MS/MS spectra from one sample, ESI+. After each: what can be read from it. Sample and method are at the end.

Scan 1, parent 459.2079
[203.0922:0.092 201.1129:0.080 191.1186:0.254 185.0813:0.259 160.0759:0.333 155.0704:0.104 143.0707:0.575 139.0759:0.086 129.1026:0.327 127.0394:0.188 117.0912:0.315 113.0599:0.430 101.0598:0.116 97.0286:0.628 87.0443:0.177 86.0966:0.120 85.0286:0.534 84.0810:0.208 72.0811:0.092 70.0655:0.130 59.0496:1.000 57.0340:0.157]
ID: By mass alone: 155.0704 C8H11O3+, 143.0707 C7H11O3+, 139.0759 C8H11O2+, 129.1026 C6H13N2O+, 127.0394 C6H7O3+, 117.0912 C6H13O2+, 113.0599 C6H9O2+, 101.0598 C5H9O2+, 97.0286 C5H5O2+, 87.0443 C4H7O2+, 86.0966 C5H12N+, 85.0286 C4H5O2+, 84.0810 C5H10N+, 72.0811 C4H10N+, 70.0655 C4H8N+, 59.0496 C3H7O+, 57.0340 C3H5O+. Retention 0.5 min.

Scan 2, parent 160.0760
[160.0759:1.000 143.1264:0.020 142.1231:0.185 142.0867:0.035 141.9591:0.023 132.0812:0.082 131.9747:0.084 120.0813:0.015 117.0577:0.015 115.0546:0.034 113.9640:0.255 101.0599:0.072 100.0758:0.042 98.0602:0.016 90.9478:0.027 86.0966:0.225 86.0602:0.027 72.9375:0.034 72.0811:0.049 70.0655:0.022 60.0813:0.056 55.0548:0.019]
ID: The ion is C10H10NO+. This scan alone may not settle the call. Retention 0.5 min.

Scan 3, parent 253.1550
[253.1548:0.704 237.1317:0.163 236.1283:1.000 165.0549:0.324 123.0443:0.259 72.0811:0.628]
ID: [M+H]+ of C13H20N2O3, probably N-(4-aminobutyl)-3-(3,4-dihydroxyphenyl)propanimidic acid, NCCCCNC(=O)CCc1ccc(O)c(O)c1. Likely class: Phenols. Retention 0.5 min.
Peak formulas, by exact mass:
- m/z 253.1548 C13H21N2O3+ precursor
- m/z 236.1283 C13H18NO3+ loss of NH3
- m/z 165.0549 C9H9O3+ (piece *C(=O)CCc1ccc(O)c(O)c1)
- m/z 123.0443 C7H7O2+ (piece *Cc1ccc(O)c(O)c1)
- m/z 72.0811 C4H10N+ (piece *CCCCN)
Chance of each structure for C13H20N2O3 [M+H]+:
- N-(4-aminobutyl)-3-(3,4-dihydroxyphenyl)propanimidic acid, NCCCCNC(=O)CCc1ccc(O)c(O)c1 (0.77)
- not listed (0.23)

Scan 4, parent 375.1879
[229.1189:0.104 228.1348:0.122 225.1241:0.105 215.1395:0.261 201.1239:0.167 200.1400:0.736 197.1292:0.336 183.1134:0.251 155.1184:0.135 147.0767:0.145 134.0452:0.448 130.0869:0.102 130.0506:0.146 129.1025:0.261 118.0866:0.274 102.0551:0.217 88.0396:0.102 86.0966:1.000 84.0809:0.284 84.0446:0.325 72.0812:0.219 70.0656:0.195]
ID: [M+H]+ of C15H26N4O7; a weak lead is Leu-Asp-Gln, CC(C)CC(N)C(=O)NC(CC(=O)O)C(=O)NC(CCC(N)=O)C(=O)O or something close to it. Retention 0.5 min.
Peak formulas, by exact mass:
- m/z 229.1189 C10H17N2O4+
- m/z 228.1348 C10H18N3O3+
- m/z 225.1241 C11H17N2O3+
- m/z 215.1395 C10H19N2O3+
- m/z 201.1239 C9H17N2O3+
- m/z 200.1400 C9H18N3O2+
- m/z 197.1292 C10H17N2O2+
- m/z 183.1134 C9H15N2O2+
- m/z 155.1184 C8H15N2O+
- m/z 147.0767 C5H11N2O3+
- m/z 134.0452 C4H8NO4+
- m/z 130.0869 C6H12NO2+
- m/z 130.0506 C5H8NO3+
- m/z 129.1025 C6H13N2O+
- m/z 118.0866 C5H12NO2+
- m/z 102.0551 C4H8NO2+
- m/z 88.0396 C3H6NO2+
- m/z 86.0966 C5H12N+
- m/z 84.0809 C5H10N+
- m/z 84.0446 C4H6NO+
- m/z 72.0812 C4H10N+
- m/z 70.0656 C4H8N+

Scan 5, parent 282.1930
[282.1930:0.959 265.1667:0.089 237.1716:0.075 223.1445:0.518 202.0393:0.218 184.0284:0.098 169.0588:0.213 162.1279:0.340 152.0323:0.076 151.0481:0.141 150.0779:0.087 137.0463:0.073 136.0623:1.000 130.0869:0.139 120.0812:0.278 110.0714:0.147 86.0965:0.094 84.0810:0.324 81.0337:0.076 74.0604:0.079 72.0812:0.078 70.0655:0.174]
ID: Tentative formulas, best first: C13H24N5O2+ 0.78. Top candidate: [M+H]+ of C13H23N5O2. Assuming C13H24N5O2+: fragment formulas: 265.1667 C13H21N4O2+, 237.1716 C12H21N4O+, 223.1445 C12H19N2O2+, 162.1279 C11H16N+, 150.0779 C6H8N5+, 137.0463 C5H5N4O+, 136.0623 C5H6N5+, 130.0869 C6H12NO2+, 120.0812 C8H10N+, 110.0714 C5H8N3+, 86.0965 C5H12N+, 84.0810 C5H10N+, 81.0337 C5H5O+, 74.0604 C3H8NO+, 72.0812 C4H10N+, 70.0655 C4H8N+. Retention 0.5 min.

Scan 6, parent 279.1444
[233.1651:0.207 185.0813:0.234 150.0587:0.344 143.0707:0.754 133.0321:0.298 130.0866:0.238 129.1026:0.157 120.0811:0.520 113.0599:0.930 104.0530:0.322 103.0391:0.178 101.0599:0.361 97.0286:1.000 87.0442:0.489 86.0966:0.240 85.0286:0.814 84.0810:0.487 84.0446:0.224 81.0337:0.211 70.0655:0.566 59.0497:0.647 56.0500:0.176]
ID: By mass alone: 143.0707 C7H11O3+, 130.0866 C6H12NO2+, 129.1026 C6H13N2O+, 120.0811 C8H10N+, 113.0599 C6H9O2+, 103.0391 C4H7O3+, 101.0599 C5H9O2+, 87.0442 C4H7O2+, 86.0966 C5H12N+, 85.0286 C4H5O2+, 84.0810 C5H10N+, 84.0446 C4H6NO+, 70.0655 C4H8N+, 59.0497 C3H7O+, 56.0500 C3H6N+. Retention 0.5 min.

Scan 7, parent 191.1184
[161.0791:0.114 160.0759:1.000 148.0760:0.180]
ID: [M+H]+ of C11H14N2O, probably N-Methylserotonin, CNCCc1c[nH]c2ccc(O)cc12. Likely class: Indoles and derivatives. Retention 0.5 min.
Peak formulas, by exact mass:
- m/z 160.0759 C10H10NO+ loss of CH5N
- m/z 148.0760 C9H10NO+ loss of C2H5N
Chance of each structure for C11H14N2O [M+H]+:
- N-Methylserotonin, CNCCc1c[nH]c2ccc(O)cc12 (0.78)
- not listed (0.22)

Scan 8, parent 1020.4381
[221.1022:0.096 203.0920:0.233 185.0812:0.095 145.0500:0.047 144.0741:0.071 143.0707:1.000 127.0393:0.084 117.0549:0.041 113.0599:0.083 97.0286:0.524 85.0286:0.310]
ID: By mass alone: 143.0707 C7H11O3+, 127.0393 C6H7O3+, 113.0599 C6H9O2+, 97.0286 C5H5O2+, 85.0286 C4H5O2+. Retention 0.5 min.

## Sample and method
Species: Homo sapiens
Acquired on: Q Exactive
Preparation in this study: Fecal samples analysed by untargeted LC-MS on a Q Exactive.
Clinical group: inflammatory bowel disease
Material: feces
Project: IBD Stool Samples Metabolomics
Keywords: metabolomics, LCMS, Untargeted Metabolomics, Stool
